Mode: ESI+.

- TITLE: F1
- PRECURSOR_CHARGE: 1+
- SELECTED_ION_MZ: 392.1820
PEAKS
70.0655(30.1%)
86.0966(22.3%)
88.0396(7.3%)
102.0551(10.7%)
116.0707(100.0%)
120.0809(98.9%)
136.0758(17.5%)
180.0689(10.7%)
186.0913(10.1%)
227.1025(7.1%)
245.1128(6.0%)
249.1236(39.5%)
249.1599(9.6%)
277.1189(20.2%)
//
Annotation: Likely Phe-Glu-Pro, NC(Cc1ccccc1)C(=O)NC(CCC(=O)O)C(=O)N1CCCC1C(=O)O or a close isomer (C19H25N3O6, [M+H]+). Observed at 129 s.
Assigned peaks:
  70.0655 = C4H8N+
  86.0966 = C5H12N+
  88.0396 = C3H6NO2+
  102.0551 = C4H8NO2+
  116.0707 = C5H10NO2+
  120.0809 = C8H10N+
  136.0758 = C8H10NO+
  180.0689 = C12H8N2+•
  186.0913 = C12H12NO+
  227.1025 = C10H15N2O4+
  245.1128 = C10H17N2O5+
  249.1236 = C13H17N2O3+
  249.1599 = C14H21N2O2+
  277.1189 = C14H17N2O4+
Structure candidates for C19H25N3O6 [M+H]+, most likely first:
  Phe-Glu-Pro, NC(Cc1ccccc1)C(=O)NC(CCC(=O)O)C(=O)N1CCCC1C(=O)O 0.73
  something else 0.27

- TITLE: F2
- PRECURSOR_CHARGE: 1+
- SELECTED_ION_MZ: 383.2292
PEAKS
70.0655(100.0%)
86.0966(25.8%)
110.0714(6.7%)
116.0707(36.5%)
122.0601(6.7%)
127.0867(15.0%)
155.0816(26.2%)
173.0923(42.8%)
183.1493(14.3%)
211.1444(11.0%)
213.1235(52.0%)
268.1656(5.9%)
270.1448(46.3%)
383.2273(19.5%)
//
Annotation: C18H31N4O5+; most likely C18H30N4O5 as [M+H]+. No structure assigned. Likely class: Polypeptides. A better scan would help confirm this. Observed at 134 s.
Assigned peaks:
  70.0655 = C4H8N+
  86.0966 = C5H12N+
  110.0714 = C5H8N3+
  116.0707 = C5H10NO2+
  122.0601 = C7H8NO+
  127.0867 = C6H11N2O+
  155.0816 = C7H11N2O2+
  173.0923 = C7H13N2O3+
  183.1493 = C10H19N2O+
  211.1444 = C11H19N2O2+
  213.1235 = C10H17N2O3+
  268.1656 = C13H22N3O3+
  270.1448 = C12H20N3O4+
  383.2273 = C18H31N4O5+ (precursor)
Structure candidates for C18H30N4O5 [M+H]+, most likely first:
  CC(C)CC(NC(=O)C1CCCN1C(=O)C1CCCN1C(=O)CN)C(=O)O (in silico) 0.08
  CCC(C)C(NC(=O)C1CCCN1C(=O)C1CCCN1C(=O)CN)C(=O)O (in silico) 0.05
  something else 0.87

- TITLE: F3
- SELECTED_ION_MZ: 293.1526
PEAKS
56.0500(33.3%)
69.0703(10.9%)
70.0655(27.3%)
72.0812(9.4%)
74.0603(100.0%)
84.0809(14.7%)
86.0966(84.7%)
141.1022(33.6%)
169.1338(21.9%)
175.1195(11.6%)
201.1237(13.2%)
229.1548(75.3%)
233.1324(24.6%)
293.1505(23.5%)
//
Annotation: C12H25N2O4S+; most likely C12H24N2O4S as [M+H]+. No structure assigned. Observed at 135 s.
Assigned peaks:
  56.0500 = C3H6N+
  69.0703 = C5H9+
  70.0655 = C4H8N+
  72.0812 = C4H10N+
  74.0603 = C3H8NO+
  84.0809 = C5H10N+
  86.0966 = C5H12N+
  141.1022 = C7H13N2O+
  169.1338 = C9H17N2O+
  201.1237 = C9H17N2O3+ (C3H8OS lost)
  229.1548 = C11H21N2O3+ (CH4OS lost)
  233.1324 = C10H21N2O2S+ (C2H4O2 lost)
  293.1505 = C12H25N2O4S+ (precursor)

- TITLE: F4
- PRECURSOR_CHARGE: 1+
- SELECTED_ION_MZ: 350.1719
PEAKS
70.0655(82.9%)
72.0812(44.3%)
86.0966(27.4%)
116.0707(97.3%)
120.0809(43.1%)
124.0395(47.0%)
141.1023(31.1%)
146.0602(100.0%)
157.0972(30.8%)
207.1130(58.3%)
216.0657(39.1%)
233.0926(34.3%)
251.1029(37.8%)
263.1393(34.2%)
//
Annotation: Best ion formula, uncertain: C17H24N3O5+. Observed at 136 s.
Assigned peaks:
  70.0655 = C4H8N+
  72.0812 = C4H10N+
  86.0966 = C5H12N+
  116.0707 = C5H10NO2+
  120.0809 = C8H10N+
  124.0395 = C6H6NO2+
  141.1023 = C7H13N2O+
  146.0602 = C9H8NO+
  157.0972 = C7H13N2O2+
  207.1130 = C11H15N2O2+
  216.0657 = C12H10NO3+
  233.0926 = C12H13N2O3+
  251.1029 = C12H15N2O4+ (C5H9NO lost)
  263.1393 = C14H19N2O3+ (C3H5NO2 lost)
Structure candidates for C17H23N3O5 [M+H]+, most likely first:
  Ser-Phe-Pro, NC(CO)C(=O)NC(Cc1ccccc1)C(=O)N1CCCC1C(=O)O 0.36
  something else 0.64

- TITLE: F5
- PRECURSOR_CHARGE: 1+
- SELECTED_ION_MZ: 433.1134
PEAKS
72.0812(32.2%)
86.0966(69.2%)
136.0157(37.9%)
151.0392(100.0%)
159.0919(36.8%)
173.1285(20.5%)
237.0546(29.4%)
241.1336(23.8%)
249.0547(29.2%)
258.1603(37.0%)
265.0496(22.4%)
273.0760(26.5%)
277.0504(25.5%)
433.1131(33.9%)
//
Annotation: Small ions: 173.1285 C8H17N2O2+, 159.0919 C10H11N2+, 86.0966 C5H12N+, 72.0812 C4H10N+. Possible markers: 159.0919 (tryptophan immonium), 86.0966 (leucine or isoleucine immonium). Observed at 137 s.

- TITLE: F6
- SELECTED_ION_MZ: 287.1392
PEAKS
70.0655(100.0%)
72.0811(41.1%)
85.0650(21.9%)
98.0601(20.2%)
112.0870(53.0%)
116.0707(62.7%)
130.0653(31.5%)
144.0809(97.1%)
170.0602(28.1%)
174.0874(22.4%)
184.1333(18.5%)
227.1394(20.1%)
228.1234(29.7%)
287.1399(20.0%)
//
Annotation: C16H19N2O3+; most likely C16H18N2O3 as [M+H]+. No structure assigned. Observed at 142 s.
Assigned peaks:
  70.0655 = C4H8N+
  72.0811 = C4H10N+
  85.0650 = C5H9O+
  98.0601 = C5H8NO+
  116.0707 = C5H10NO2+
  130.0653 = C9H8N+
  144.0809 = C10H10N+
  170.0602 = C11H8NO+
  287.1399 = C16H19N2O3+ (precursor)

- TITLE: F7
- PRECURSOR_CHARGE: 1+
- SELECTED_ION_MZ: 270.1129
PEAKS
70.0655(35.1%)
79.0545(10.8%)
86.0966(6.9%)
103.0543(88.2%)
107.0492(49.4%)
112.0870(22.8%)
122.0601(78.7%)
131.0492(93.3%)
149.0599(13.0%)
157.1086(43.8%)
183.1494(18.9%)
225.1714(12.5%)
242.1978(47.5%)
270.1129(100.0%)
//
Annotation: Best ion formula, uncertain: C16H16NO3+. This ion alone may not settle the call. Observed at 143 s.
Assigned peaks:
  70.0655 = C4H8N+
  79.0545 = C6H7+
  103.0543 = C8H7+
  107.0492 = C7H7O+
  122.0601 = C7H8NO+
  131.0492 = C9H7O+
  149.0599 = C9H9O2+
  270.1129 = C16H16NO3+ (precursor)

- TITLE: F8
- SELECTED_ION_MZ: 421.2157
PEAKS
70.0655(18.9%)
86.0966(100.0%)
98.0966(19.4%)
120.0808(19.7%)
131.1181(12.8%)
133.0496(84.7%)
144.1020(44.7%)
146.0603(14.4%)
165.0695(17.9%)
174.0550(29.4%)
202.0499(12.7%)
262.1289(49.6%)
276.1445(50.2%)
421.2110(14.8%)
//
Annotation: Small ions: 144.1020 C7H14NO2+, 133.0496 C5H9O4+, 131.1181 C6H15N2O+, 120.0808 C8H10N+, 98.0966 C6H12N+, 86.0966 C5H12N+, 70.0655 C4H8N+. Possible markers: 120.0808 (phenylalanine immonium), 86.0966 (leucine or isoleucine immonium), 70.0655 (proline immonium). Observed at 145 s.

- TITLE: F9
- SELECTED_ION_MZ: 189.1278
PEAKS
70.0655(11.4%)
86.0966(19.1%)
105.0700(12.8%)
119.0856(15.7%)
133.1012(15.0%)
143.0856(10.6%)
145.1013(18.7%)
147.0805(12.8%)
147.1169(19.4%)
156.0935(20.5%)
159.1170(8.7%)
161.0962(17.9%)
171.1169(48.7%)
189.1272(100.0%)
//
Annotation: Neutral losses: H2O to 171.1169, C2H4 to 161.0962, C3H6 to 147.0805, C2H6O to 143.0856. Small ions: 171.1169 C13H15+, 143.0856 C11H11+, 119.0856 C9H11+, 105.0700 C8H9+. Observed at 147 s.

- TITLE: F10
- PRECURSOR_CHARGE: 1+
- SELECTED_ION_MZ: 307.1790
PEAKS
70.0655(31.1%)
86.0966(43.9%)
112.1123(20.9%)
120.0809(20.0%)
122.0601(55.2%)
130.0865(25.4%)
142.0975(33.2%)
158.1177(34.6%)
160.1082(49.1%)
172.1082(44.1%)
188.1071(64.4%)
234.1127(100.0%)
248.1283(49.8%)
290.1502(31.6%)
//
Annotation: Small ions: 172.1082 C7H14N3O2+, 160.1082 C6H14N3O2+, 158.1177 C8H16NO2+, 142.0975 C6H12N3O+, 130.0865 C6H12NO2+, 122.0601 C7H8NO+, 120.0809 C8H10N+, 112.1123 C7H14N+, 86.0966 C5H12N+, 70.0655 C4H8N+. Possible markers: 120.0809 (phenylalanine immonium), 86.0966 (leucine or isoleucine immonium), 70.0655 (proline immonium). Observed at 149 s.

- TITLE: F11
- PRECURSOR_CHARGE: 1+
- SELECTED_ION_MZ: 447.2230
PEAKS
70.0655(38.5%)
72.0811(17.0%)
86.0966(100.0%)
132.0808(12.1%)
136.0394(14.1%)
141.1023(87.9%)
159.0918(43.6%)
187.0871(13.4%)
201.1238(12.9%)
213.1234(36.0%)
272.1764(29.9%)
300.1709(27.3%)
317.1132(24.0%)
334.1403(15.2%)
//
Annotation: Tentatively CCC(C)C(N)C(=O)NC(Cc1c[nH]c2ccccc12)C(=O)NC(CCC(=O)O)C(=O)O or a related isomer (C22H30N4O6, [M+H]+). Observed at 152 s.
Assigned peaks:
  70.0655 = C4H8N+
  72.0811 = C4H10N+
  86.0966 = C5H12N+
  132.0808 = C9H10N+
  136.0394 = C7H6NO2+
  141.1023 = C7H13N2O+
  159.0918 = C10H11N2+
  187.0871 = C11H11N2O+
  201.1238 = C9H17N2O3+
  213.1234 = C10H17N2O3+
  272.1764 = C16H22N3O+
  300.1709 = C17H22N3O2+
  317.1132 = C16H17N2O5+
  334.1403 = C16H20N3O5+
Structure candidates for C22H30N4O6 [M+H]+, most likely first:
  CCC(C)C(N)C(=O)NC(Cc1c[nH]c2ccccc12)C(=O)NC(CCC(=O)O)C(=O)O 0.17
  CC(C)CC(N)C(=O)NC(Cc1c[nH]c2ccccc12)C(=O)NC(CCC(=O)O)C(=O)O 0.05
  something else 0.78

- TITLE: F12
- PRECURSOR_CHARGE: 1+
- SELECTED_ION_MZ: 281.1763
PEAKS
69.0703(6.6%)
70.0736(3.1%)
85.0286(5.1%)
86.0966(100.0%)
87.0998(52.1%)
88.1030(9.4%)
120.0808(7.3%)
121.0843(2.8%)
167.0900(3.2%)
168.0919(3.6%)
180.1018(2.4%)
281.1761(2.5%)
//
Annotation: Small ions: 120.0808 C8H10N+, 86.0966 C5H12N+, 85.0286 C4H5O2+, 69.0703 C5H9+. Possible markers: 86.0966 (leucine or isoleucine immonium). Observed at 156 s.

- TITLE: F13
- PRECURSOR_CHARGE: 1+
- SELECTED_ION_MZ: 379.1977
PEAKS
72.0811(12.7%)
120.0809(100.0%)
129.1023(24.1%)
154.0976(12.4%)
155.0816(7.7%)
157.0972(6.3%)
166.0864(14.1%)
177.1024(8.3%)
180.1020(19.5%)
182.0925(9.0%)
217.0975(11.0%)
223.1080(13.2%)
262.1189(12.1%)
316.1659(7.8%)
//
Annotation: Likely Phe-Asn-Val, CC(C)C(NC(=O)C(CC(N)=O)NC(=O)C(N)Cc1ccccc1)C(=O)O or a close isomer (C18H26N4O5, [M+H]+). Observed at 157 s.
Assigned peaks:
  72.0811 = C4H10N+
  120.0809 = C8H10N+
  129.1023 = C6H13N2O+
  154.0976 = C7H12N3O+
  155.0816 = C7H11N2O2+
  157.0972 = C7H13N2O2+
  166.0864 = C9H12NO2+
  177.1024 = C10H13N2O+
  180.1020 = C10H14NO2+
  182.0925 = C8H12N3O2+
  217.0975 = C12H13N2O2+
  223.1080 = C11H15N2O3+
  262.1189 = C13H16N3O3+
  316.1659 = C17H22N3O3+ (CH5NO2 lost)
Structure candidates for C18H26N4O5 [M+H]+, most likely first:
  Phe-Asn-Val, CC(C)C(NC(=O)C(CC(N)=O)NC(=O)C(N)Cc1ccccc1)C(=O)O 0.71
  something else 0.29

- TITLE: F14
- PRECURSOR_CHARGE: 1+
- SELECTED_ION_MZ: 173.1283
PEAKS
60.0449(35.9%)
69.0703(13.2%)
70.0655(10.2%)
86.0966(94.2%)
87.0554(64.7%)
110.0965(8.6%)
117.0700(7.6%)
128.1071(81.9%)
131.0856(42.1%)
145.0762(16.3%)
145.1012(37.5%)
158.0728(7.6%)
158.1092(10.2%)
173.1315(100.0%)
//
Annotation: Tentative formulas, best first: C8H17N2O2+ (65% of fragment height). If right, neutral C8H16N2O2, [M+H]+. If C8H17N2O2+: fragments: 128.1071 C7H14NO+, 110.0965 C7H12N+, 87.0554 C3H7N2O+, 86.0966 C5H12N+, 70.0655 C4H8N+, 69.0703 C5H9+, 60.0449 C2H6NO+. Neutral losses: CH3NO to 128.1071. Observed at 160 s.

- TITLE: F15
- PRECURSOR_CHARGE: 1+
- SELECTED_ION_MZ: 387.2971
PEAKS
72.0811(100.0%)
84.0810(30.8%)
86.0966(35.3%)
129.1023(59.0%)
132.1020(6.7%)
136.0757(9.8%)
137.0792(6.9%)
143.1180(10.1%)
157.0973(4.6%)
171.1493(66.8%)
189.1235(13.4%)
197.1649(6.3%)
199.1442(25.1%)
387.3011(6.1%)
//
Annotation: C19H39N4O4+; most likely C19H38N4O4 as [M+H]+. No structure assigned. A better scan would help confirm this. Observed at 162 s.
Assigned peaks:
  72.0811 = C4H10N+
  84.0810 = C5H10N+
  86.0966 = C5H12N+
  129.1023 = C6H13N2O+
  132.1020 = C6H14NO2+
  136.0757 = C8H10NO+
  143.1180 = C7H15N2O+
  157.0973 = C7H13N2O2+
  171.1493 = C9H19N2O+
  189.1235 = C8H17N2O3+
  197.1649 = C11H21N2O+
  199.1442 = C10H19N2O2+
  387.3011 = C19H39N4O4+ (precursor)

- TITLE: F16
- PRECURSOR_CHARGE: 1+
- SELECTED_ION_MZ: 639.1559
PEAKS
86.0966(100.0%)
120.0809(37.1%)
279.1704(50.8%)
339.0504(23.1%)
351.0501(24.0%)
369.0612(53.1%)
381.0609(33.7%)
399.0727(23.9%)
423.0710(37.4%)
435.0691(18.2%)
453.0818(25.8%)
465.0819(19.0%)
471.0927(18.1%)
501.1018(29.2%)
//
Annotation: Small ions: 120.0809 C8H10N+, 86.0966 C5H12N+. Possible markers: 120.0809 (phenylalanine immonium), 86.0966 (leucine or isoleucine immonium). Observed at 165 s.

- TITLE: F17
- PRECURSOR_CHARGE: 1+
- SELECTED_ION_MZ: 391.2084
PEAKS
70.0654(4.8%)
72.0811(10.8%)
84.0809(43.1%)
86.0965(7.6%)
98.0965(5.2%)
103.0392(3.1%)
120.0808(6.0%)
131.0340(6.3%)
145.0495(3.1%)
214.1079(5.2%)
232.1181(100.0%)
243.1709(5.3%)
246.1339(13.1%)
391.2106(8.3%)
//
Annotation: Tentative formulas, best first: C17H31N2O8+ (97% of fragment height). If right, neutral C17H30N2O8, [M+H]+. If C17H31N2O8+: peaks explained: 246.1339 C11H20NO5+, 243.1709 C12H23N2O3+, 232.1181 C10H18NO5+, 214.1079 C10H16NO4+, 131.0340 C5H7O4+, 120.0808 C8H10N+, 98.0965 C6H12N+, 86.0965 C5H12N+, 84.0809 C5H10N+, 72.0811 C4H10N+, 70.0654 C4H8N+. Observed at 166 s.

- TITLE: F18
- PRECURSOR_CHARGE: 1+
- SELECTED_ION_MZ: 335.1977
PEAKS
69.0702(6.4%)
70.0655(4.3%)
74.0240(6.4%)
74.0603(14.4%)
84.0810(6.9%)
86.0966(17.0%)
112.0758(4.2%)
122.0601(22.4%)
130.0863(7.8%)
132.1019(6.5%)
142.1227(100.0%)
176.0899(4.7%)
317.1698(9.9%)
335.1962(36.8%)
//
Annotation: Best ion formula, uncertain: C18H27N2O4+. A better scan would help confirm this. Observed at 168 s.
Assigned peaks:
  69.0702 = C5H9+
  70.0655 = C4H8N+
  74.0240 = C2H4NO2+
  74.0603 = C3H8NO+
  84.0810 = C5H10N+
  86.0966 = C5H12N+
  112.0758 = C6H10NO+
  122.0601 = C7H8NO+
  130.0863 = C6H12NO2+
  132.1019 = C6H14NO2+
  142.1227 = C8H16NO+
  335.1962 = C18H27N2O4+ (precursor)

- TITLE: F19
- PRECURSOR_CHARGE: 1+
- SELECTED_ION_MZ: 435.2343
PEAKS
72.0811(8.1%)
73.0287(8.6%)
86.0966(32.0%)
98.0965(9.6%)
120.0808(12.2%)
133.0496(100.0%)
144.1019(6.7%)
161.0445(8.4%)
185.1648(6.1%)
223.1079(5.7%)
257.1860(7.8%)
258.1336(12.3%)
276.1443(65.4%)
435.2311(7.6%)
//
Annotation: Small ions: 161.0445 C6H9O5+, 144.1019 C7H14NO2+, 133.0496 C5H9O4+, 120.0808 C8H10N+, 98.0965 C6H12N+, 86.0966 C5H12N+, 73.0287 C3H5O2+, 72.0811 C4H10N+. Possible markers: 86.0966 (leucine or isoleucine immonium). Observed at 174 s.

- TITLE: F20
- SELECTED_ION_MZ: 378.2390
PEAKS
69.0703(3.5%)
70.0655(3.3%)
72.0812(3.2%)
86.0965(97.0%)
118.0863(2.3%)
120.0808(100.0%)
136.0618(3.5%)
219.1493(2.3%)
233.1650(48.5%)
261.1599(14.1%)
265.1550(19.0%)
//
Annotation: Tentatively Ile-Phe-Val, CCC(C)C(N)C(=O)NC(Cc1ccccc1)C(=O)NC(C(=O)O)C(C)C or a related isomer (C20H31N3O4, [M+H]+). Observed at 179 s.
Assigned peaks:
  86.0965 = C5H12N+
  120.0808 = C8H10N+
  233.1650 = C14H21N2O+
  261.1599 = C15H21N2O2+
  265.1550 = C14H21N2O3+
Structure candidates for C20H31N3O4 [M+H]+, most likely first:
  Ile-Phe-Val, CCC(C)C(N)C(=O)NC(Cc1ccccc1)C(=O)NC(C(=O)O)C(C)C 0.56
  something else 0.44

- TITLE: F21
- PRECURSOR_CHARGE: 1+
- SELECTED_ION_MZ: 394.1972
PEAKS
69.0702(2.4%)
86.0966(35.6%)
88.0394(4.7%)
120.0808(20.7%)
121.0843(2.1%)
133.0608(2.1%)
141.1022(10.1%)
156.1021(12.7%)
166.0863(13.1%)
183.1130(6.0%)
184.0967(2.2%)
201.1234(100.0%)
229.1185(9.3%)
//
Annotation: Tentatively Asp-Ile-Phe, CCC(C)C(NC(=O)C(N)CC(=O)O)C(=O)NC(Cc1ccccc1)C(=O)O or a related isomer (C19H27N3O6, [M+H]+). Likely class: Polypeptides. Observed at 180 s.
Assigned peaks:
  86.0966 = C5H12N+
  88.0394 = C3H6NO2+
  120.0808 = C8H10N+
  141.1022 = C7H13N2O+
  156.1021 = C8H14NO2+
  166.0863 = C9H12NO2+
  183.1130 = C9H15N2O2+
  201.1234 = C9H17N2O3+
  229.1185 = C10H17N2O4+
Structure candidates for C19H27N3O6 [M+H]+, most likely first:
  Asp-Ile-Phe, CCC(C)C(NC(=O)C(N)CC(=O)O)C(=O)NC(Cc1ccccc1)C(=O)O 0.52
  Asp-Leu-Phe, CC(C)CC(NC(=O)C(N)CC(=O)O)C(=O)NC(Cc1ccccc1)C(=O)O 0.07
  something else 0.41

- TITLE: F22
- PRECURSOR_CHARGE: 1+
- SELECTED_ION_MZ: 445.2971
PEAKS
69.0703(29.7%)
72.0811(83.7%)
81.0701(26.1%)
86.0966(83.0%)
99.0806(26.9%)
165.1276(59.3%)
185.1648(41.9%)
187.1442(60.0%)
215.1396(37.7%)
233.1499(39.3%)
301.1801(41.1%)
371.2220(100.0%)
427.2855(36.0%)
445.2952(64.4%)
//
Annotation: Neutral losses: H2O to 427.2855. Small ions: 165.1276 C11H17O+, 99.0806 C6H11O+, 86.0966 C5H12N+, 81.0701 C6H9+, 72.0811 C4H10N+, 69.0703 C5H9+. Possible markers: 86.0966 (leucine or isoleucine immonium). Observed at 183 s.

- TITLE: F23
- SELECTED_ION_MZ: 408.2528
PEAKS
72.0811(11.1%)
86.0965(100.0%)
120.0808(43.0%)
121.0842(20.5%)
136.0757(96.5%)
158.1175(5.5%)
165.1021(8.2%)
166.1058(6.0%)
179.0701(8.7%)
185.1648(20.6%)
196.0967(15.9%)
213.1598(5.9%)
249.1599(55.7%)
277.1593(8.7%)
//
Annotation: Small ions: 165.1021 C9H13N2O+, 158.1175 C8H16NO2+, 136.0757 C8H10NO+, 120.0808 C8H10N+, 86.0965 C5H12N+, 72.0811 C4H10N+. Possible markers: 136.0757 (tyrosine immonium), 120.0808 (phenylalanine immonium), 86.0965 (leucine or isoleucine immonium). Observed at 184 s.

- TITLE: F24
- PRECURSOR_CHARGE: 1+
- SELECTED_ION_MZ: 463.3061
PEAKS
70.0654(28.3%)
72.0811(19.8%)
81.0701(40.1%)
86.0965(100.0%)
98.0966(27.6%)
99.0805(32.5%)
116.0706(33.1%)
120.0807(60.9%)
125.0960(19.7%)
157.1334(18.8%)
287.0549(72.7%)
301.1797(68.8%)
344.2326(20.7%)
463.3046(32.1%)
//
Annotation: Small ions: 157.1334 C8H17N2O+, 125.0960 C8H13O+, 120.0807 C8H10N+, 116.0706 C5H10NO2+, 99.0805 C6H11O+, 98.0966 C6H12N+, 86.0965 C5H12N+, 81.0701 C6H9+, 72.0811 C4H10N+, 70.0654 C4H8N+. Possible markers: 120.0807 (phenylalanine immonium), 86.0965 (leucine or isoleucine immonium), 70.0654 (proline immonium). Observed at 185 s.

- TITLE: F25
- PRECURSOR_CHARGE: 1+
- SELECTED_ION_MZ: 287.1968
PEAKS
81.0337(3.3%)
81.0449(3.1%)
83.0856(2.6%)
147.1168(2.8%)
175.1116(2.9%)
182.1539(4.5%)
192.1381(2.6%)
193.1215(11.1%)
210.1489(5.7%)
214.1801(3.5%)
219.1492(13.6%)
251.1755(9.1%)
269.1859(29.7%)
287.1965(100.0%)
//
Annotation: Best ion formula, uncertain: C14H27N2O4+. Observed at 185 s.
Assigned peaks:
  81.0337 = C5H5O+
  81.0449 = C4H5N2+
  83.0856 = C6H11+
  175.1116 = C12H15O+
  182.1539 = C11H20NO+
  192.1381 = C12H18NO+ (C2H9NO3 lost)
  193.1215 = C12H17O2+ (C2H10N2O2 lost)
  210.1489 = C12H20NO2+ (C2H7NO2 lost)
  214.1801 = C12H24NO2+ (C2H3NO2 lost)
  219.1492 = C13H19N2O+ (CH8O3 lost)
  251.1755 = C14H23N2O2+ (2 H2O lost)
  269.1859 = C14H25N2O3+ (H2O lost)
  287.1965 = C14H27N2O4+ (precursor)

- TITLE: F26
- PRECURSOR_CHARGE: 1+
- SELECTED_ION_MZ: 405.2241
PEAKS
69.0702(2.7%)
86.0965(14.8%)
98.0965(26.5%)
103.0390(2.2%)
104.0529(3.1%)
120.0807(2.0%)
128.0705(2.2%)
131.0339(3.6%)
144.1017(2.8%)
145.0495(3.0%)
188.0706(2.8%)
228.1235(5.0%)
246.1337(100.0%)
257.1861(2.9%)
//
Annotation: Tentative formulas, best first: C18H33N2O8+ (91% of fragment height). If right, neutral C18H32N2O8, [M+H]+. If C18H33N2O8+: assigned ions: 246.1337 C11H20NO5+, 228.1235 C11H18NO4+, 98.0965 C6H12N+, 86.0965 C5H12N+. Observed at 185 s.

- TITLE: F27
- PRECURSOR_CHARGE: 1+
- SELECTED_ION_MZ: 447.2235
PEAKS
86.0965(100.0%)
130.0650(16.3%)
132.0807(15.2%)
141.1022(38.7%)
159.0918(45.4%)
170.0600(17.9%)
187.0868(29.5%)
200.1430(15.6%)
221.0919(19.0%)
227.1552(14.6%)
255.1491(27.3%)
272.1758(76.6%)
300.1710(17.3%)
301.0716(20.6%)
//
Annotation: Tentatively CCC(C)C(N)C(=O)NC(Cc1c[nH]c2ccccc12)C(=O)NC(CCC(=O)O)C(=O)O or a related isomer (C22H30N4O6, [M+H]+). Likely class: Polypeptides. Observed at 186 s.
Assigned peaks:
  86.0965 = C5H12N+
  130.0650 = C9H8N+
  132.0807 = C9H10N+
  141.1022 = C7H13N2O+
  159.0918 = C10H11N2+
  170.0600 = C11H8NO+
  187.0868 = C11H11N2O+
  200.1430 = C14H18N+
  221.0919 = C11H13N2O3+
  227.1552 = C15H19N2+
  255.1491 = C16H19N2O+
  272.1758 = C16H22N3O+
  300.1710 = C17H22N3O2+
  301.0716 = C16H13O6+
Structure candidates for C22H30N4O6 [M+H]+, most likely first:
  CCC(C)C(N)C(=O)NC(Cc1c[nH]c2ccccc12)C(=O)NC(CCC(=O)O)C(=O)O 0.16
  CC(C)CC(N)C(=O)NC(Cc1c[nH]c2ccccc12)C(=O)NC(CCC(=O)O)C(=O)O 0.05
  something else 0.79

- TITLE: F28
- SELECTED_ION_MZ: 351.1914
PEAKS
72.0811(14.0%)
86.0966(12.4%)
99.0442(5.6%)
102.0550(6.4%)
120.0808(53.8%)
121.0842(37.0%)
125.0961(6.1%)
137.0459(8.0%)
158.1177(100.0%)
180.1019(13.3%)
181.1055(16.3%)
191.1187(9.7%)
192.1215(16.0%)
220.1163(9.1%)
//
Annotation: C18H27N2O5+; most likely C18H26N2O5 as [M+H]+. No structure assigned. Observed at 187 s.
Assigned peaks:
  72.0811 = C4H10N+
  86.0966 = C5H12N+
  99.0442 = C5H7O2+
  102.0550 = C4H8NO2+
  120.0808 = C8H10N+
  125.0961 = C8H13O+
  158.1177 = C8H16NO2+
  180.1019 = C10H14NO2+
  191.1187 = C11H15N2O+
Structure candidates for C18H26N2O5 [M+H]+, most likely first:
  CC(C)CC(NC(C)C(=O)NC(Cc1ccccc1)C(=O)O)C(=O)O 0.14
  CC(C)CC(NC(C)C(=O)O)C(=O)NC(Cc1ccccc1)C(=O)O 0.04
  COC(=O)CNC(CC(C)C)C(=O)NC(Cc1ccccc1)C(=O)O 0.03
  CC(C)CC(NC(=O)C(C)O)C(=O)NC(Cc1ccccc1)C(=O)O (in silico) 0.03
  something else 0.76

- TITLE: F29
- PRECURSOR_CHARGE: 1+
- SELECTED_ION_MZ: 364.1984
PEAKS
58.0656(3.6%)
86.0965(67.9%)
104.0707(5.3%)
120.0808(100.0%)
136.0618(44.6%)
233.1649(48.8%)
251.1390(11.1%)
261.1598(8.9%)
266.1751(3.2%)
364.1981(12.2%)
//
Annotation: Tentative formulas, best first: C17H26N5O4+ (96% of fragment height). If right, neutral C17H25N5O4, [M+H]+. If C17H26N5O4+: fragments: 261.1598 C15H21N2O2+, 251.1390 C13H19N2O3+, 233.1649 C14H21N2O+, 136.0618 C5H6N5+, 120.0808 C8H10N+, 104.0707 C4H10NO2+, 86.0965 C5H12N+. Observed at 189 s.

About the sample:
Source given for the study: environmental samples
MS platform: Q Exactive
Method: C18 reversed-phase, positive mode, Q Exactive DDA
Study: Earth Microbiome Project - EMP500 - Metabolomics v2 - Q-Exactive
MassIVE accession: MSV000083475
